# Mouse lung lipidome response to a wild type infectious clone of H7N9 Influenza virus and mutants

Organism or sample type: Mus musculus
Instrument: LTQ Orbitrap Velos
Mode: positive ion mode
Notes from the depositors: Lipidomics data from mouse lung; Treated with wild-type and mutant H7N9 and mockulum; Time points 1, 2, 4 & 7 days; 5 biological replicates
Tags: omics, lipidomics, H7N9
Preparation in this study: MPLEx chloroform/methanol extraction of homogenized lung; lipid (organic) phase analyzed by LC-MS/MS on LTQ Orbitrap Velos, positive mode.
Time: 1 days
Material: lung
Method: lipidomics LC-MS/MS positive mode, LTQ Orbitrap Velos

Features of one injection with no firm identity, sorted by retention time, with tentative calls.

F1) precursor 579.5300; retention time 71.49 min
93.0695,4
95.0852,100 <C7H11+>
96.0885,6
97.1008,32 <C7H13+>
109.1007,60 <C8H13+>
110.1039,4
111.1163,11 <C8H15+>
121.1006,4 <C9H13+>
123.1162,27 <C9H15+>
135.1161,3
137.1317,9 <C10H17+>
151.1472,3
579.5272,6 <C37H71O4+ precursor>
ID: Best ion formula, uncertain: C37H71O4+.

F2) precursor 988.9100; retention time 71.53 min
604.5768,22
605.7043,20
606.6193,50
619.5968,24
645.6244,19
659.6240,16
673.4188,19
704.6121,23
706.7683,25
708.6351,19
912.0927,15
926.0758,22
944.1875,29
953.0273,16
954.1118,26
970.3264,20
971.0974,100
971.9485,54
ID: Best ion formula, uncertain: C63H120NO6+. The selected precursor is its M+2 isotope peak.

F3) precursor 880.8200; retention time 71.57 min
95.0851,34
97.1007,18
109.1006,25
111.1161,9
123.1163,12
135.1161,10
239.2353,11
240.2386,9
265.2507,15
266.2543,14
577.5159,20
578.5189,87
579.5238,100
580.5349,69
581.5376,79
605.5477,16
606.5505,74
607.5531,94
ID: Low-mass fragments fit 135.1161 C10H15+, 123.1163 C9H15+, 111.1161 C8H15+, 109.1006 C8H13+, 97.1007 C7H13+, 95.0851 C7H11+.

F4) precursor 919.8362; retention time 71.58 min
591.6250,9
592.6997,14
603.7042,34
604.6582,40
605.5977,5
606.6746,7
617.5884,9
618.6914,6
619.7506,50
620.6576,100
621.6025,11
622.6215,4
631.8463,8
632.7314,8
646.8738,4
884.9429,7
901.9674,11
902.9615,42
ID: Best ion formula, uncertain: C57H111N2O6+. Another ion of the same compound would help confirm this.

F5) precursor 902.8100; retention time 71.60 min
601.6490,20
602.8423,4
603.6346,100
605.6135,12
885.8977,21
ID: Best ion formula, uncertain: C57H108NO6+.

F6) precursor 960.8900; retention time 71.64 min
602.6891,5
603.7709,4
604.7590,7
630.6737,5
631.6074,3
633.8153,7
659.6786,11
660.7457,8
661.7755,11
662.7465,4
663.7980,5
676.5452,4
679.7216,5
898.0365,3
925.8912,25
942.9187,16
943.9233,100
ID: Best ion formula, uncertain: C61H118NO6+. Some main peaks are unassigned, so the spectrum may be mixed.

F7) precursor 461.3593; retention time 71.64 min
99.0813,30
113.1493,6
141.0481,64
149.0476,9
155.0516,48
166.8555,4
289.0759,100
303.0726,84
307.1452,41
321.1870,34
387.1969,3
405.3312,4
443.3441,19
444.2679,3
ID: Composition C29H49O4+; not identified further. This scan alone may not settle the call. Some main peaks are unassigned, so the spectrum may be mixed.

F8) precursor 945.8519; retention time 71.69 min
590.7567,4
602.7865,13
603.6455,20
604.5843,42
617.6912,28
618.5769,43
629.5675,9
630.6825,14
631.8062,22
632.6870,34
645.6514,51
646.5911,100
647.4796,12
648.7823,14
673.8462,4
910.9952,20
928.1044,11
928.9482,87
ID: Best ion formula, uncertain: C59H113N2O6+. Another ion of the same compound would help confirm this.

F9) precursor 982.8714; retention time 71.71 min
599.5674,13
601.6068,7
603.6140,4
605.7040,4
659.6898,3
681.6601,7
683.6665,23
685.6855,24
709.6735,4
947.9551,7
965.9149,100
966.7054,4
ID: Composition C63H116NO6+; not identified further. This scan alone may not settle the call. Some main peaks are unassigned, so the spectrum may be mixed.

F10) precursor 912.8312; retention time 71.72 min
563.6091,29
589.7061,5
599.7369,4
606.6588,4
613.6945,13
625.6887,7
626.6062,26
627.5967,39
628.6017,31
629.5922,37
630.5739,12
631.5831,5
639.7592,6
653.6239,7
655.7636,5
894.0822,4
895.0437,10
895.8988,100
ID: Best ion formula, uncertain: C59H110NO5+.

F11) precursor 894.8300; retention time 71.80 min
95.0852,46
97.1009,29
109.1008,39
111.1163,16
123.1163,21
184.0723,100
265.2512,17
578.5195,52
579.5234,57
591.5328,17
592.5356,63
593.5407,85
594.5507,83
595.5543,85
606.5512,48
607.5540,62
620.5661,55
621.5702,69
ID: Low-mass fragments fit 123.1163 C9H15+, 111.1163 C8H15+, 109.1008 C8H13+, 97.1009 C7H13+, 95.0852 C7H11+.

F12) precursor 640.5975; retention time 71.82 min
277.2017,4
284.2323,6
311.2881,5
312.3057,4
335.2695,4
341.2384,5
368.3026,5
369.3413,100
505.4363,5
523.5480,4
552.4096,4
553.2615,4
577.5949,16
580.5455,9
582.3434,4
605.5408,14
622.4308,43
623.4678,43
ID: Best ion formula, uncertain: C43H78NO2+. This scan alone may not settle the call.

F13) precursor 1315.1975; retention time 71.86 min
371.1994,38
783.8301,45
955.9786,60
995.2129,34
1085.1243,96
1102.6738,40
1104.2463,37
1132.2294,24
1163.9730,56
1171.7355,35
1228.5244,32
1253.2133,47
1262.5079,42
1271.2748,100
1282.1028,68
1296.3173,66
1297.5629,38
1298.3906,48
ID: Best ion formula, uncertain: C90H156NO4+. Another ion of the same compound would help confirm this.

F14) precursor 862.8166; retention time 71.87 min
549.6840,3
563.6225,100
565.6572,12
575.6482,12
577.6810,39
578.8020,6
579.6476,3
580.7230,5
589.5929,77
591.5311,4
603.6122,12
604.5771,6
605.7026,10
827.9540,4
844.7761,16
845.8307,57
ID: Best ion formula, uncertain: C55H108NO5+. This scan alone may not settle the call.

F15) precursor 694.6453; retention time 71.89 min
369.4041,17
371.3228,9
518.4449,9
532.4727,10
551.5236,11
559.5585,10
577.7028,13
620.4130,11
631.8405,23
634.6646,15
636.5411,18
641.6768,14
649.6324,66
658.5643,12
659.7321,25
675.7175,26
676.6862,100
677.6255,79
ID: Reads as inorganic or metal-containing ion.

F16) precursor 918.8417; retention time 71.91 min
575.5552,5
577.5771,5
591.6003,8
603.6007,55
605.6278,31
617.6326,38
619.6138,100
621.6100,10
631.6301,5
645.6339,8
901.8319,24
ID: Best ion formula, uncertain: C58H112NO6+. This scan alone may not settle the call.

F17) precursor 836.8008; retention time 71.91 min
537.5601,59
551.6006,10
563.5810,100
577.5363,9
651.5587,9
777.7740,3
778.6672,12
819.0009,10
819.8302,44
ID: Best ion formula, uncertain: C53H106NO5+.

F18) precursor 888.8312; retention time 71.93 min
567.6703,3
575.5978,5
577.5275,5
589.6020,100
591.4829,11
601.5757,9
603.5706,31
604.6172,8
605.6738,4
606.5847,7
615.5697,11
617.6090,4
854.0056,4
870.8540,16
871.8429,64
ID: Best ion formula, uncertain: C57H110NO5+. This scan alone may not settle the call.

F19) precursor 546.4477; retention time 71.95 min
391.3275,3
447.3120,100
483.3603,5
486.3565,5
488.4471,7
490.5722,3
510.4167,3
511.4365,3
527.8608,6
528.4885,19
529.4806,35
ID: Best ion formula, uncertain: C34H60NO4+. This scan alone may not settle the call. Some main peaks are unassigned, so the spectrum may be mixed.

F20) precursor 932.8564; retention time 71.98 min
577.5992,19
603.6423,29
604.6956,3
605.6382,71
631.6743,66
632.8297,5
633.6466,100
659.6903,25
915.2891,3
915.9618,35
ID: Best ion formula, uncertain: C59H114NO6+.

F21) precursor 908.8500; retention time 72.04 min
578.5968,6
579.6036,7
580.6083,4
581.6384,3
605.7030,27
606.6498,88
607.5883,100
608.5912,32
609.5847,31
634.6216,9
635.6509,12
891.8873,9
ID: Best ion formula, uncertain: C57H112NO6+. The selected precursor is its M+2 isotope peak.

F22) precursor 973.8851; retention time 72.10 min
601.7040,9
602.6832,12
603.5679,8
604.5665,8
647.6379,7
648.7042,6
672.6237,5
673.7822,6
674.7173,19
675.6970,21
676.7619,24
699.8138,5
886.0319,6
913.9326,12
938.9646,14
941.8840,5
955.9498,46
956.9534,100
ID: Best ion formula, uncertain: C61H117N2O6+. Another ion of the same compound would help confirm this.

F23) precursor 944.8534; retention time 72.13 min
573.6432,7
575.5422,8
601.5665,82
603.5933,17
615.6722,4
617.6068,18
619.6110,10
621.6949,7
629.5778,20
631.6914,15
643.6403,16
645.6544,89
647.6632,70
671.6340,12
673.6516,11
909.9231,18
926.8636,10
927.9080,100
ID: Best ion formula, uncertain: C60H114NO6+. This scan alone may not settle the call.

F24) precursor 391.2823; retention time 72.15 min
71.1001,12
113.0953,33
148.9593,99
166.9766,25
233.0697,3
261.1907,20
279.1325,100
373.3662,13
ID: Best ion formula, uncertain: C24H39O4+. This scan alone may not settle the call. Some main peaks are unassigned, so the spectrum may be mixed.

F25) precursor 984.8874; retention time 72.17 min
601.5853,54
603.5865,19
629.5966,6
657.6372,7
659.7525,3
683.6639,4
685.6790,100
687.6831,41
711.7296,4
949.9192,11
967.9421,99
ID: Best ion formula, uncertain: C63H118NO6+. Some main peaks are unassigned, so the spectrum may be mixed.
